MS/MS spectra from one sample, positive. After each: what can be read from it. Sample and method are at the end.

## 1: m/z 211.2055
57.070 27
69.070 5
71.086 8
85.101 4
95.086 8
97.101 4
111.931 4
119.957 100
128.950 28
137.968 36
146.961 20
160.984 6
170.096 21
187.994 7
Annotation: Ion formula C14H27O+; adduct and structure open. Much of the strong signal is not assigned to this ion. Observed at 578 s.

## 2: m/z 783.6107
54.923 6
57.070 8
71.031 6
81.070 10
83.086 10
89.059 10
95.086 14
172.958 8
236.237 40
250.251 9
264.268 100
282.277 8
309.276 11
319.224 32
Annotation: Fragments with one fitting formula: 95.086 C7H11+, 89.059 C4H9O2+, 83.086 C6H11+, 81.070 C6H9+, 57.070 C4H9+. Observed at 565 s.

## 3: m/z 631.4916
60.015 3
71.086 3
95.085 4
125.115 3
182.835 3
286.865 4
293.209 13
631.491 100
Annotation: Best ion formula, uncertain: C37H68NaO6+. Observed at 604 s.
Peak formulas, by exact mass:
  71.086: C5H11+
  95.085: C7H11+
  293.209: C16H30NaO3+
  631.491: C37H68NaO6+ precursor

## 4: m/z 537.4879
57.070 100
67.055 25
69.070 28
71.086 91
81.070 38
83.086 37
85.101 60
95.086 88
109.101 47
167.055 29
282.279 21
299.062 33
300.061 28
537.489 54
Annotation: Best ion formula, uncertain: C34H65O4+. Observed at 610 s.
Peak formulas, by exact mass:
  57.070: C4H9+
  67.055: C5H7+
  69.070: C5H9+
  71.086: C5H11+
  81.070: C6H9+
  83.086: C6H11+
  85.101: C6H13+
  95.086: C7H11+
  109.101: C8H13+
  537.489: C34H65O4+ precursor

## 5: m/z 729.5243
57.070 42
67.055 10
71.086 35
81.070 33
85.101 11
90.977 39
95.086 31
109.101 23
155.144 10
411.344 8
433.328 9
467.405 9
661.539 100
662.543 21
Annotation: Fragments with one fitting formula: 155.144 C10H19O+, 109.101 C8H13+, 95.086 C7H11+, 85.101 C6H13+, 81.070 C6H9+, 71.086 C5H11+, 67.055 C5H7+, 57.070 C4H9+. Observed at 621 s.

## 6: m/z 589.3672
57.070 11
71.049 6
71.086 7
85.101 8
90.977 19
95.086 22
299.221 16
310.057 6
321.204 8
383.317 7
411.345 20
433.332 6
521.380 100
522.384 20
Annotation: Fragments with one fitting formula: 95.086 C7H11+, 85.101 C6H13+, 71.086 C5H11+, 71.049 C4H7O+, 57.070 C4H9+. Observed at 595 s.

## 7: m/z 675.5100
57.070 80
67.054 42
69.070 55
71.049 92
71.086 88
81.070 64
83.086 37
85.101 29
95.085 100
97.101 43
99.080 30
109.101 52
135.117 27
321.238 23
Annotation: Fragments with one fitting formula: 135.117 C10H15+, 109.101 C8H13+, 99.080 C6H11O+, 97.101 C7H13+, 95.085 C7H11+, 85.101 C6H13+, 83.086 C6H11+, 81.070 C6H9+, 71.086 C5H11+, 71.049 C4H7O+, 69.070 C5H9+, 67.054 C5H7+, 57.070 C4H9+. Candidate ion formulas, none certain: C43H67N2O4+ 0.12. Observed at 616 s.

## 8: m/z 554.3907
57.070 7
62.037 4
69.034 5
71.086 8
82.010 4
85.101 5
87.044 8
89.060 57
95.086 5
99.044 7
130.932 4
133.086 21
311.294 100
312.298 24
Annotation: Fragments with one fitting formula: 133.086 C6H13O3+, 99.044 C5H7O2+, 89.060 C4H9O2+, 87.044 C4H7O2+, 71.086 C5H11+, 69.034 C4H5O+, 57.070 C4H9+. Often a marker: 133.086 (polyethylene glycol unit), 89.060 (polyethylene glycol unit); isomers are possible. Candidate ion formulas, none certain: C27H56NO10+ 0.31. Observed at 539 s.

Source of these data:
Source given for the study: food fermentation metagenome
Mass spectrometer: Q Exactive
Preparation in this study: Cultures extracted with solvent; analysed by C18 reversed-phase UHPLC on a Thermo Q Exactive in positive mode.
Treatment: monoculture
Method: C18 RP-UHPLC positive, Q Exactive
Project: cheese cultures - Jan 2018
